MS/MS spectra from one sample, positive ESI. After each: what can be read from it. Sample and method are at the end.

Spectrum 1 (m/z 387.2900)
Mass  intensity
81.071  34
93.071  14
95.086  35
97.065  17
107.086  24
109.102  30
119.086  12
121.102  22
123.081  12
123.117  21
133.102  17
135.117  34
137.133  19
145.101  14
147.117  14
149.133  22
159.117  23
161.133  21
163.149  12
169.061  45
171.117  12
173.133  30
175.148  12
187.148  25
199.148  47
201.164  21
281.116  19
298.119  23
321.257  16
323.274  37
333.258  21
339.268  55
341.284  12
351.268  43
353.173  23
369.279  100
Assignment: Small ions: 173.133 C13H17+, 171.117 C13H15+, 169.061 C7H9N2O3+, 163.149 C12H19+, 161.133 C12H17+, 159.117 C12H15+, 149.133 C11H17+, 147.117 C11H15+, 145.101 C11H13+, 137.133 C10H17+, 135.117 C10H15+, 133.102 C10H13+, 123.117 C9H15+, 123.081 C8H11O+, 121.102 C9H13+, 119.086 C9H11+, 109.102 C8H13+, 107.086 C8H11+. No confident formula. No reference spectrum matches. RT = 3055 s

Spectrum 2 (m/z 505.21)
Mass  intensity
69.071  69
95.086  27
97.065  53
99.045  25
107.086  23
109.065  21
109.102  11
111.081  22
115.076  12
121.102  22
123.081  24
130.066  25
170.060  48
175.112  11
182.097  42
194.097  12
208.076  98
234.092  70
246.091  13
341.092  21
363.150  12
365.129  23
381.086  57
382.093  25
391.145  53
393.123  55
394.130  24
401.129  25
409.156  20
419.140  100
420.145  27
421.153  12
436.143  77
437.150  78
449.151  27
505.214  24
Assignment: Small ions: 130.066 C9H8N+, 123.081 C8H11O+, 121.102 C9H13+, 115.076 C6H11O2+, 111.081 C7H11O+, 109.102 C8H13+, 109.065 C7H9O+, 107.086 C8H11+, 99.045 C5H7O2+, 97.065 C6H9O+, 95.086 C7H11+. Often a marker: 130.066 (indole methylene); isomers are possible. No confident formula. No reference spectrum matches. RT = 3058 s

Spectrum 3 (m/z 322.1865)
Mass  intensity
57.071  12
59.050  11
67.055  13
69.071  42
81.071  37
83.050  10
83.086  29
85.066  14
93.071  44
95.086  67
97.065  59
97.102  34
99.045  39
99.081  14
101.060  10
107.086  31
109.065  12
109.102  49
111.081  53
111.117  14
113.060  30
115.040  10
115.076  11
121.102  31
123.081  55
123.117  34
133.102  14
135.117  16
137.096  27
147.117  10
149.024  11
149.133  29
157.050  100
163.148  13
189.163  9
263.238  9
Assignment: Small ions: 123.117 C9H15+, 121.102 C9H13+, 115.076 C6H11O2+, 115.040 C5H7O3+, 113.060 C6H9O2+, 111.117 C8H15+, 111.081 C7H11O+, 109.102 C8H13+, 109.065 C7H9O+, 107.086 C8H11+, 101.060 C5H9O2+, 99.081 C6H11O+, 99.045 C5H7O2+, 97.102 C7H13+, 97.065 C6H9O+. No confident formula. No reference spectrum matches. RT = 3059 s

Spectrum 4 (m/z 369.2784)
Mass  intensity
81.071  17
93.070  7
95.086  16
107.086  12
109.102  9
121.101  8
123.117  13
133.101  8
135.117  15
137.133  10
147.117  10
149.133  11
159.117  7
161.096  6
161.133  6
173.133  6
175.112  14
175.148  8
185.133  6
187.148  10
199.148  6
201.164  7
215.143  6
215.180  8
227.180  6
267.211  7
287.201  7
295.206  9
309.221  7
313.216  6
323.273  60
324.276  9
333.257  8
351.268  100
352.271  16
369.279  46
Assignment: Small ions: 173.133 C13H17+, 161.133 C12H17+, 161.096 C11H13O+, 159.117 C12H15+, 149.133 C11H17+, 147.117 C11H15+, 137.133 C10H17+, 135.117 C10H15+, 133.101 C10H13+, 123.117 C9H15+, 121.101 C9H13+, 109.102 C8H13+, 107.086 C8H11+, 95.086 C7H11+, 93.070 C7H9+. No confident formula. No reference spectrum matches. RT = 3060 s

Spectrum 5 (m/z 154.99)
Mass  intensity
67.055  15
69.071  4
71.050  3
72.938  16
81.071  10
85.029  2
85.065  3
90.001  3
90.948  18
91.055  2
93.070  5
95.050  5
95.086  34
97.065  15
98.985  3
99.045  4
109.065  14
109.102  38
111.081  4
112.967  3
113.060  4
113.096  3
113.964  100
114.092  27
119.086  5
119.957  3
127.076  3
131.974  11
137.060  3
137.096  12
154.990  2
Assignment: No confident formula. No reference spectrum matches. RT = 3062 s

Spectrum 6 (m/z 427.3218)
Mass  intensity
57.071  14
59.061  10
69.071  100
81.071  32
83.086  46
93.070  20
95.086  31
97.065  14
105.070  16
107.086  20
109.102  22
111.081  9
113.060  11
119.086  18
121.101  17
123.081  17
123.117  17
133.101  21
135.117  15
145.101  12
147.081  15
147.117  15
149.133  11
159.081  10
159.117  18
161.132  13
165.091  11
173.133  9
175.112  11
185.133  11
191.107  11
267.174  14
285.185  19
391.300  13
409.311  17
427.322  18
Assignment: Small ions: 173.133 C13H17+, 165.091 C10H13O2+, 161.132 C12H17+, 159.117 C12H15+, 149.133 C11H17+, 147.117 C11H15+, 145.101 C11H13+, 135.117 C10H15+, 133.101 C10H13+, 123.117 C9H15+, 123.081 C8H11O+, 121.101 C9H13+, 119.086 C9H11+, 113.060 C6H9O2+, 111.081 C7H11O+, 109.102 C8H13+, 107.086 C8H11+, 105.070 C8H9+, 97.065 C6H9O+, 95.086 C7H11+, 93.070 C7H9+. No confident formula. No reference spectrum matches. RT = 3063 s

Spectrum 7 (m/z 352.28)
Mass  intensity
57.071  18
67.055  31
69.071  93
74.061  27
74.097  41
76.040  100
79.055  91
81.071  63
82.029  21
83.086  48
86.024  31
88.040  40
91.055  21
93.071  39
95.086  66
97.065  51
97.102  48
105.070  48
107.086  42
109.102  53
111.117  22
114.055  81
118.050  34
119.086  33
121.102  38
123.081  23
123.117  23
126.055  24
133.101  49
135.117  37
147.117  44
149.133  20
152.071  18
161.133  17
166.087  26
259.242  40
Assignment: Small ions: 161.133 C12H17+, 152.071 C8H10NO2+, 149.133 C11H17+, 147.117 C11H15+, 135.117 C10H15+, 133.101 C10H13+, 126.055 C6H8NO2+, 123.117 C9H15+, 123.081 C8H11O+, 121.102 C9H13+, 119.086 C9H11+, 118.050 C4H8NO3+, 114.055 C5H8NO2+, 111.117 C8H15+, 109.102 C8H13+, 107.086 C8H11+, 105.070 C8H9+, 97.102 C7H13+, 97.065 C6H9O+, 95.086 C7H11+, 93.071 C7H9+, 91.055 C7H7+. Often a marker: 91.055 (benzyl or tropylium); isomers are possible. No confident formula. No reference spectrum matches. RT = 3065 s

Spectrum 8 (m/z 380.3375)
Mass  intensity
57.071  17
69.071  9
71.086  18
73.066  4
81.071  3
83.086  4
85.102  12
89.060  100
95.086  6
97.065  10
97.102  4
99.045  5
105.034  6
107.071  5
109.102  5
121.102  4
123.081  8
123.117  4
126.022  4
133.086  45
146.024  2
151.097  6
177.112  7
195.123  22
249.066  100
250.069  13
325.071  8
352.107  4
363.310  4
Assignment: Small ions: 151.097 C6H15O4+, 133.086 C6H13O3+, 123.081 C8H11O+, 97.065 C6H9O+, 95.086 C7H11+, 89.060 C4H9O2+, 85.102 C6H13+. Often a marker: 133.086 (polyethylene glycol unit), 89.060 (polyethylene glycol unit); isomers are possible. No confident formula. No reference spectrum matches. RT = 3065 s

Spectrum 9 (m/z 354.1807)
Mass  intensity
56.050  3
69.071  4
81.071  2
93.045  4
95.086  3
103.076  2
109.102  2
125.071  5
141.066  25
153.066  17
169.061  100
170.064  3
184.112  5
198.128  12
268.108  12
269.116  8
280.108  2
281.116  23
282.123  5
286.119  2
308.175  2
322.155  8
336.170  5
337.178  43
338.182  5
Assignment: Small ions: 169.061 C7H9N2O3+, 153.066 C7H9N2O2+, 141.066 C6H9N2O2+, 125.071 C6H9N2O+. No confident formula. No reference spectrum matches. RT = 3066 s

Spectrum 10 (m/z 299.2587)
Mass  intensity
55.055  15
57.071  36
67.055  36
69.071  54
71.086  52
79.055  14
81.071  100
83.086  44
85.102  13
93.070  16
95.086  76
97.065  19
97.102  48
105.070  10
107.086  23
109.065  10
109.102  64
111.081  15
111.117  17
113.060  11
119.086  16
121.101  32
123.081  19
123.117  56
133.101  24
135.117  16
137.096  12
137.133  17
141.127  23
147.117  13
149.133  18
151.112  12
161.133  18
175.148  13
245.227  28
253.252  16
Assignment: Small ions: 141.127 C9H17O+, 137.133 C10H17+, 123.117 C9H15+, 113.060 C6H9O2+, 111.117 C8H15+, 111.081 C7H11O+, 109.102 C8H13+, 97.102 C7H13+, 97.065 C6H9O+, 95.086 C7H11+, 93.070 C7H9+. No confident formula. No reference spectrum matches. RT = 3069 s

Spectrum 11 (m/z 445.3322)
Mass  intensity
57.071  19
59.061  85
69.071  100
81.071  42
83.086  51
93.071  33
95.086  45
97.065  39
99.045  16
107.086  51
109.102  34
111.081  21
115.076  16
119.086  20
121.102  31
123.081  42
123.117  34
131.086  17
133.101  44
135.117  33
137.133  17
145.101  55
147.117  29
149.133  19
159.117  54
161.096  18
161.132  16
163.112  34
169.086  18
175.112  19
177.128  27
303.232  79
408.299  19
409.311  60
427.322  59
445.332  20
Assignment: Small ions: 169.086 C9H13O3+, 163.112 C11H15O+, 161.132 C12H17+, 159.117 C12H15+, 149.133 C11H17+, 147.117 C11H15+, 145.101 C11H13+, 137.133 C10H17+, 135.117 C10H15+, 133.101 C10H13+, 131.086 C10H11+, 123.117 C9H15+, 123.081 C8H11O+, 121.102 C9H13+, 119.086 C9H11+, 115.076 C6H11O2+, 111.081 C7H11O+, 109.102 C8H13+, 107.086 C8H11+, 99.045 C5H7O2+, 97.065 C6H9O+, 95.086 C7H11+. No confident formula. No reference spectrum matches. RT = 3070 s

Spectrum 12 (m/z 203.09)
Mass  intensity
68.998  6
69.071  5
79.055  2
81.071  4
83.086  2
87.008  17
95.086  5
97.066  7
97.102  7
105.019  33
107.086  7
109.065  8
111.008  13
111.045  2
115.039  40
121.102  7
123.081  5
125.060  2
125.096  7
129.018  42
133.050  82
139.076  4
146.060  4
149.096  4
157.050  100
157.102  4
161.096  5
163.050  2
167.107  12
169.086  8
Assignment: Small ions: 169.086 C9H13O3+, 157.050 C7H9O4+, 133.050 C5H9O4+, 129.018 C5H5O4+, 125.096 C8H13O+, 115.039 C5H7O3+, 105.019 C3H5O4+. No confident formula. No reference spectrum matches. RT = 3070 s

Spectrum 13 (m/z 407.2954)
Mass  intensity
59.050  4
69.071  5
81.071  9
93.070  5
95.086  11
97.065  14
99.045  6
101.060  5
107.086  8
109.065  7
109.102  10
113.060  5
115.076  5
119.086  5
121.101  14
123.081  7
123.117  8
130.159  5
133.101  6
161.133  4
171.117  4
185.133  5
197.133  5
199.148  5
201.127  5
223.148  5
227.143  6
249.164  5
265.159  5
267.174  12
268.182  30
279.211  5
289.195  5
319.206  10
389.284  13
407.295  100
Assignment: Small ions: 171.117 C13H15+, 161.133 C12H17+, 133.101 C10H13+, 130.159 C8H20N+, 123.117 C9H15+, 123.081 C8H11O+, 121.101 C9H13+, 119.086 C9H11+, 115.076 C6H11O2+, 113.060 C6H9O2+, 109.102 C8H13+, 109.065 C7H9O+, 107.086 C8H11+, 101.060 C5H9O2+, 99.045 C5H7O2+, 97.065 C6H9O+, 95.086 C7H11+, 93.070 C7H9+. No confident formula. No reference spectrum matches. RT = 3071 s

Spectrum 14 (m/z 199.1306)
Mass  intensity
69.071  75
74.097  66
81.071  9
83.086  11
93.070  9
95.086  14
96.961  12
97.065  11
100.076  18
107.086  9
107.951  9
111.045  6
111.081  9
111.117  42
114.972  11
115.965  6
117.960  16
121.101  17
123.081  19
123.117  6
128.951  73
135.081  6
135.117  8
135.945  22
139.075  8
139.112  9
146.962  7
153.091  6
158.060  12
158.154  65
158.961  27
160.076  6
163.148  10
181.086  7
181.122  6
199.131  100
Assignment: Small ions: 139.075 C8H11O2+, 123.081 C8H11O+. No confident formula. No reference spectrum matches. RT = 3071 s

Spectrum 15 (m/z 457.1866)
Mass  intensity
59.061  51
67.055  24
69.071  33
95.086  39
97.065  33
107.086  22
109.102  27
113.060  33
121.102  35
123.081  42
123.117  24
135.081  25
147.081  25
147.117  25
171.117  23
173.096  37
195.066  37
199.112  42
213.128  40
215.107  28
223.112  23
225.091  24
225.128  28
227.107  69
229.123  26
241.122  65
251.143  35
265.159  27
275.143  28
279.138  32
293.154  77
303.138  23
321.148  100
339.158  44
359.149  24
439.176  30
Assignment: Small ions: 171.117 C13H15+, 147.117 C11H15+, 135.081 C9H11O+, 123.117 C9H15+, 123.081 C8H11O+, 121.102 C9H13+, 113.060 C6H9O2+, 109.102 C8H13+, 107.086 C8H11+, 97.065 C6H9O+, 95.086 C7H11+. No confident formula. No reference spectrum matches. RT = 3072 s

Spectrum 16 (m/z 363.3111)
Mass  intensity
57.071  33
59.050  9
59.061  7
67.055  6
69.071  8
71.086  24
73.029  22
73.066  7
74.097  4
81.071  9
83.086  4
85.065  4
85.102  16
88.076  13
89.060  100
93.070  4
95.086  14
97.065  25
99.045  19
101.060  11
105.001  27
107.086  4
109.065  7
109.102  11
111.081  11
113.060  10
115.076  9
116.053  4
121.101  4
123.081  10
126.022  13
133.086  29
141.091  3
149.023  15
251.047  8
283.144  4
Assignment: Small ions: 149.023 C8H5O3+, 133.086 C6H13O3+, 123.081 C8H11O+, 115.076 C6H11O2+, 113.060 C6H9O2+, 111.081 C7H11O+, 109.102 C8H13+, 109.065 C7H9O+, 101.060 C5H9O2+, 99.045 C5H7O2+, 97.065 C6H9O+. Often a marker: 133.086 (polyethylene glycol unit); isomers are possible. No confident formula. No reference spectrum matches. RT = 3072 s

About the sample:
Source: Aspergillus terreus
Mass spectrometer: Q Exactive
Data set: FAC-MS A terreus
Tags: FAC-MS
